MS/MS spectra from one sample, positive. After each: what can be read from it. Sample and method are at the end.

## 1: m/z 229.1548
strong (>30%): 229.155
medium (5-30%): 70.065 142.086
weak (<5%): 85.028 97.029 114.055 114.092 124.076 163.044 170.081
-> Tentatively Tmap, CC(C(=O)N1CCCC1C(=O)[O-])[N+](C)(C)C or a related isomer (C11H21N2O3, [M]+). Class: Carboxylic acids and derivatives. Estimated probability 0.51. Elutes at 1.6 min.
Possible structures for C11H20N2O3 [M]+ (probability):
  Tmap, CC(C(=O)N1CCCC1C(=O)[O-])[N+](C)(C)C: 0.39
  not listed: 0.61
Assigned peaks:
  m/z 70.065 C4H8N+
  m/z 85.028 C4H5O2+
  m/z 97.029 C5H5O2+
  m/z 114.055 C5H8NO2+
  m/z 114.092 C6H12NO+
  m/z 124.076 C7H10NO+
  m/z 142.086 C7H12NO2+ (loss of C4H9NO)
  m/z 170.081 C8H12NO3+ (loss of C3H9N)
  m/z 229.155 precursor

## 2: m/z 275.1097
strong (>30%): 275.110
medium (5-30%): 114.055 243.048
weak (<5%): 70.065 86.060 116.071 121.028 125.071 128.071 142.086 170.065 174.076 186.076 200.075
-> Small ions: 142.086 C7H12NO2+, 128.071 C6H10NO2+, 116.071 C5H10NO2+, 114.055 C5H8NO2+, 86.060 C4H8NO+, 70.065 C4H8N+. No formula scored well. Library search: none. Elutes at 1.7 min.

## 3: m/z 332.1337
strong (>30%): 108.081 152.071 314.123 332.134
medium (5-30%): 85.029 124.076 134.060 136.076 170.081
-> Tentatively Pyridoxine + O-Hex, Cc1ncc(COC2OC(CO)C(O)C(O)C2O)c(CO)c1O or a related isomer (C14H21NO8, [M+H]+). Estimated probability 0.68. Elutes at 1.7 min.
Possible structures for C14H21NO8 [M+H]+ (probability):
  Pyridoxine + O-Hex, Cc1ncc(COC2OC(CO)C(O)C(O)C2O)c(CO)c1O: 0.24
  Cc1ncc(COCC2OC(O)C(O)C(O)C2O)c(CO)c1O: 0.06
  Cc1ncc(COC2(CO)OC(CO)C(O)C2O)c(CO)c1O: 0.04
  not listed: 0.66
Assigned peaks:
  m/z 85.029 C4H5O2+
  m/z 108.081 C7H10N+
  m/z 124.076 C7H10NO+
  m/z 134.060 C8H8NO+
  m/z 136.076 C8H10NO+
  m/z 152.071 C8H10NO2+
  m/z 170.081 C8H12NO3+
  m/z 314.123 C14H20NO7+ (loss of H2O)
  m/z 332.134 precursor

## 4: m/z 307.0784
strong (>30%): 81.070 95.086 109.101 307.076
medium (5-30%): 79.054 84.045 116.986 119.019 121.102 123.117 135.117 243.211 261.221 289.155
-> Small ions: 123.117 C9H15+, 121.102 C9H13+, 109.101 C8H13+, 95.086 C7H11+, 84.045 C4H6NO+, 81.070 C6H9+, 79.054 C6H7+. Tentative formulas, best first: C11H19N2O4S2+ (score 0.13, explains 66%). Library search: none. Elutes at 1.7 min.

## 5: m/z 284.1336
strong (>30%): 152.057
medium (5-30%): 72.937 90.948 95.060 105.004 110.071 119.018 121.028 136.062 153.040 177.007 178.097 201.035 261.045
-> Small ions: 136.062 C5H6N5+, 110.071 C5H8N3+, 95.060 C5H7N2+. Possible markers: 110.071 (histidine immonium). No formula scored well. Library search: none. Elutes at 1.7 min.

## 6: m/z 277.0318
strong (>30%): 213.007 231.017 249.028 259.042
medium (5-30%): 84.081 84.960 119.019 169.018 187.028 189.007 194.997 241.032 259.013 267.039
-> Likely calcium adduct ion: CaC11H13N2O2S+. Estimated probability 0.60. Elutes at 1.7 min.

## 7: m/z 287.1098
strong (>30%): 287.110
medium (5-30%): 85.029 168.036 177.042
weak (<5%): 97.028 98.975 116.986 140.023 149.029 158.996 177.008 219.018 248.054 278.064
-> Small ions: 97.028 C5H5O2+, 85.029 C4H5O2+. No formula scored well. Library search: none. Elutes at 1.7 min.

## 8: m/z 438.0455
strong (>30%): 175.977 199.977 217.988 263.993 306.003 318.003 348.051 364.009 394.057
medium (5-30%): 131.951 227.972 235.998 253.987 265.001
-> Likely iron adduct ion: FeC14H22O12+. Estimated probability 0.84. Elutes at 1.8 min.

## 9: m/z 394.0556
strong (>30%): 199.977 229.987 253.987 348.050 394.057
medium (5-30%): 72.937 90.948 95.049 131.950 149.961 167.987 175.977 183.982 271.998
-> Reads as inorganic or metal-containing ion. Estimated probability 0.80. Elutes at 1.8 min.

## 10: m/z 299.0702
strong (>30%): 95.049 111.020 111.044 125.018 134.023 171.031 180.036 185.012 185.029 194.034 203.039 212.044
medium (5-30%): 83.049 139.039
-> Small ions: 139.039 C7H7O3+, 111.044 C6H7O2+, 95.049 C6H7O+, 83.049 C5H7O+. No formula scored well. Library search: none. Elutes at 1.8 min.

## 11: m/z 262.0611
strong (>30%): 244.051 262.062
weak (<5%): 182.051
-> Ion formula probably C8H14NaO8+. What was isolated is the M+1 isotope of that ion. Elutes at 1.8 min.

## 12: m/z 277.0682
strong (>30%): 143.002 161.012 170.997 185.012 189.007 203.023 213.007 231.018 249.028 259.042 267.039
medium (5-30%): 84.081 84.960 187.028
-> Likely calcium adduct ion: CaC6H18N2O6Na+. Estimated probability 0.56. Elutes at 1.9 min.

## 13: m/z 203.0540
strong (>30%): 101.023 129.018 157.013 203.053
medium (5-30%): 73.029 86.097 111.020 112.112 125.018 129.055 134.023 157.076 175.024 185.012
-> Neutral losses: C2H4 to 175.024, C2H2O3 to 129.055. Small ions: 157.013 C6H5O5+, 129.055 C6H9O3+, 129.018 C5H5O4+, 101.023 C4H5O3+, 73.029 C3H5O2+. No formula scored well. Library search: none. Elutes at 1.9 min.

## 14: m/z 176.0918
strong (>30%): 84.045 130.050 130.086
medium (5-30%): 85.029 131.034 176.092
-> [M+H]+ of C7H13NO4, probably Poly(gamma-ethyl L-glutamate), CCOC(=O)CCC(N)C(=O)O. Class: Carboxylic acids and derivatives. Estimated probability 0.77. Elutes at 1.9 min.
Possible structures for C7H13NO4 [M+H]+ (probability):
  Poly(gamma-ethyl L-glutamate), CCOC(=O)CCC(N)C(=O)O: 0.77
  not listed: 0.23
Assigned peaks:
  m/z 84.045 C4H6NO+ (loss of C3H8O3)
  m/z 85.029 C4H5O2+ (loss of C3H9NO2)
  m/z 130.050 C5H8NO3+ (loss of C2H6O)
  m/z 130.086 C6H12NO2+ (loss of CH2O2)
  m/z 131.034 C5H7O4+ (loss of C2H7N)
  m/z 176.092 precursor

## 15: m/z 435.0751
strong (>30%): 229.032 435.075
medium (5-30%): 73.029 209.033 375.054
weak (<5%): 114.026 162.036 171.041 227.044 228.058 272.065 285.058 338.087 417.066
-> Ion formula probably C14H20NaO14+. This scan alone may not settle the call. Estimated probability 0.77. Elutes at 1.9 min.
Assigned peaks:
  m/z 73.029 C3H5O2+
  m/z 171.041 C9H8NaO2+
  m/z 229.032 C7H10NaO7+
  m/z 285.058 C10H14NaO8+
  m/z 375.054 C12H16NaO12+ (loss of C2H4O2)
  m/z 417.066 C14H18NaO13+ (loss of H2O)
  m/z 435.075 precursor

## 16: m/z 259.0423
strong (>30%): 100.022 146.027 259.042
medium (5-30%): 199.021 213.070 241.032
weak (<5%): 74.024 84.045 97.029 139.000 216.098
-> Ion C8H12NaO8+, likely [M+Na]+ of C8H12O8; structure open. Elutes at 2.0 min.

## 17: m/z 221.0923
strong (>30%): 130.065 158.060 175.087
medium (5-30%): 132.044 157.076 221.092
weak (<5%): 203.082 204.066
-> Tentatively Oxindolylalanine, NC(CC1C(=O)Nc2ccccc21)C(=O)O (C11H12N2O3, [M+H]+). Class: Indoles and derivatives. Estimated probability 0.64. Elutes at 2.1 min.
Possible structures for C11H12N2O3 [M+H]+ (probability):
  Oxindolylalanine, NC(CC1C(=O)Nc2ccccc21)C(=O)O: 0.64
  O=C(O)C1CC2c3ccccc3NOC2N1: 0.04
  2-(3-amino-2-oxo-3,4-dihydro-1H-quinolin-4-yl)acetic acid, NC1C(=O)Nc2ccccc2C1CC(=O)O: 0.04
  O=C(O)C1CC2(O)c3ccccc3NC2N1: 0.03
  not listed: 0.25
Assigned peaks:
  m/z 130.065 C9H8N+ (loss of C2H5NO3)
  m/z 132.044 C8H6NO+ (loss of C3H7NO2)
  m/z 157.076 C10H9N2+ (loss of CH2O2 + H2O)
  m/z 158.060 C10H8NO+ (loss of CH5NO2)
  m/z 175.087 C10H11N2O+ (loss of CH2O2)
  m/z 203.082 C11H11N2O2+ (loss of H2O)
  m/z 204.066 C11H10NO3+ (loss of NH3)
  m/z 221.092 precursor

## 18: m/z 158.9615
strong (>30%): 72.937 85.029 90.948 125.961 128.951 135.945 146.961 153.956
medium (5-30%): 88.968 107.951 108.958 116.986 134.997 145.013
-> Reads as inorganic or metal-containing ion. Estimated probability 0.80. Elutes at 2.1 min.

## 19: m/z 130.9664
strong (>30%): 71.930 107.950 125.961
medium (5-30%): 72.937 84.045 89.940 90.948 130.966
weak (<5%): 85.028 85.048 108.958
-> Reads as inorganic or metal-containing ion. Estimated probability 0.80. Elutes at 2.1 min.

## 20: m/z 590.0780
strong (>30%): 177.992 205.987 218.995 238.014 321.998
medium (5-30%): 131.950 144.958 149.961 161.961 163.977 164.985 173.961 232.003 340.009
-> No formula scored well. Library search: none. Elutes at 2.1 min.

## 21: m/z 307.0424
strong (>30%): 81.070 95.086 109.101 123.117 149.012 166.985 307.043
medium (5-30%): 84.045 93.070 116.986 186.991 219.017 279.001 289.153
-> Ion C9H16KO9+, likely [M+K]+ of C9H16O9; structure open. Another ion of the same compound would help confirm this. Estimated probability 0.83. Elutes at 2.1 min.
Assigned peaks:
  m/z 81.070 C6H9+
  m/z 93.070 C7H9+
  m/z 95.086 C7H11+
  m/z 307.043 precursor

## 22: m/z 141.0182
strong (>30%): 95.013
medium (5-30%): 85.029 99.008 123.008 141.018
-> Ion C6H5O4+, likely [M+H]+ of C6H4O4; structure open. Estimated probability 0.80. Elutes at 2.2 min.
Possible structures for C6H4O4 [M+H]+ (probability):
  2-(furan-2-yl)-2-oxoacetic acid, O=C(O)C(=O)c1ccco1: 0.13
  not listed: 0.87
Assigned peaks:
  m/z 85.029 C4H5O2+ (loss of C2O2)
  m/z 95.013 C5H3O2+ (loss of CH2O2)
  m/z 99.008 C4H3O3+ (loss of C2H2O)
  m/z 141.018 precursor

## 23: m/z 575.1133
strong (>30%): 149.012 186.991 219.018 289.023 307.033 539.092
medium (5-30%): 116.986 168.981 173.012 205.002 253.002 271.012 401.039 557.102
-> Neutral losses: H2O to 557.102, 2 H2O to 539.092. No formula scored well. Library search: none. Elutes at 2.2 min.

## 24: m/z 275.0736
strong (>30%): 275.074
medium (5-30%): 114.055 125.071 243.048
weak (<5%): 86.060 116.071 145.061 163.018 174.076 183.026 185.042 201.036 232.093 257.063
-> Neutral losses: H2O to 257.063, CH4O to 243.048. Small ions: 145.061 C5H9N2O3+, 125.071 C6H9N2O+, 116.071 C5H10NO2+, 114.055 C5H8NO2+, 86.060 C4H8NO+. Tentative formulas, best first: C7H11N6O6+ (score 0.18, explains 73%). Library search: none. Elutes at 2.2 min.

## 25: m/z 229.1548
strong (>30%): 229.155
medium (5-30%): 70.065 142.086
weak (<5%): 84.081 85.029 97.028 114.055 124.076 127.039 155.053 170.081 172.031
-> Tentatively Tmap, CC(C(=O)N1CCCC1C(=O)[O-])[N+](C)(C)C or a related isomer (C11H21N2O3, [M]+). Estimated probability 0.51. Elutes at 2.2 min.
Possible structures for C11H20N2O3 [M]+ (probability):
  Tmap, CC(C(=O)N1CCCC1C(=O)[O-])[N+](C)(C)C: 0.40
  not listed: 0.60
Assigned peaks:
  m/z 70.065 C4H8N+
  m/z 84.081 C5H10N+
  m/z 85.029 C4H5O2+
  m/z 97.028 C5H5O2+
  m/z 114.055 C5H8NO2+
  m/z 124.076 C7H10NO+
  m/z 127.039 C6H7O3+
  m/z 142.086 C7H12NO2+ (loss of C4H9NO)
  m/z 170.081 C8H12NO3+ (loss of C3H9N)
  m/z 229.155 precursor

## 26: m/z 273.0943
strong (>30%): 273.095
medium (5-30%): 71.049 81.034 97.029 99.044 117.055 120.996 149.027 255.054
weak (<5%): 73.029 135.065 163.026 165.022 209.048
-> Small ions: 135.065 C5H11O4+, 117.055 C5H9O3+, 99.044 C5H7O2+, 97.029 C5H5O2+, 81.034 C5H5O+, 73.029 C3H5O2+, 71.049 C4H7O+. Tentative formulas, best first: C10H18NaO7+ (score 0.11, explains 60%). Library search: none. Elutes at 2.2 min.

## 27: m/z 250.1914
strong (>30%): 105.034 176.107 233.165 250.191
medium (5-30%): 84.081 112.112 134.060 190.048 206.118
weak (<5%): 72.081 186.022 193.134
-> [M+H]+ of C14H23N3O, probably N-[4-(3-aminopropylamino)butyl]benzamide, NCCCNCCCCNC(=O)c1ccccc1. Class: Benzene and substituted derivatives. Estimated probability 0.75. Elutes at 2.4 min.
Possible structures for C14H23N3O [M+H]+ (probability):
  N-[4-(3-aminopropylamino)butyl]benzamide, NCCCNCCCCNC(=O)c1ccccc1: 0.75
  not listed: 0.25
Assigned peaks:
  m/z 72.081 C4H10N+
  m/z 84.081 C5H10N+
  m/z 105.034 C7H5O+ benzoyl
  m/z 112.112 C7H14N+
  m/z 134.060 C8H8NO+ (*CNC(=O)c1ccccc1)
  m/z 176.107 C11H14NO+ (*CCCCNC(=O)c1ccccc1)
  m/z 193.134 C11H17N2O+ (*NCCCCNC(=O)c1ccccc1)
  m/z 233.165 C14H21N2O+ (loss of NH3)
  m/z 250.191 precursor

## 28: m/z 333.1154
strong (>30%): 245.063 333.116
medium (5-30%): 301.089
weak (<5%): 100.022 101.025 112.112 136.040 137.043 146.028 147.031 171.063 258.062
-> Ion C12H22NaO9+, likely [M+Na]+ of C12H22O9; structure open. Estimated probability 0.83. Elutes at 2.4 min.
Assigned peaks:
  m/z 171.063 C6H12NaO4+
  m/z 245.063 C8H14NaO7+ (loss of C4H8O2)
  m/z 301.089 C11H18NaO8+ (loss of CH4O)
  m/z 333.116 precursor

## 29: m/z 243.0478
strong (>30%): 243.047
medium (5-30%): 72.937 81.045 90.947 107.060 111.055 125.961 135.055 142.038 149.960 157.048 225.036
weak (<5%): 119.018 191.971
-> Ion formula probably C8H12NaO7+. This scan alone may not settle the call. Elutes at 2.4 min.

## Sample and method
Organism or sample type: Solanum lycopersicum
Acquired on: Q Exactive
Extract: methanol-water (1:1)
Material: Seedling
Method: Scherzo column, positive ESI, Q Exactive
Time: 2 days post planting
Dataset: Tomato Endophyte Positive Mode
Accession: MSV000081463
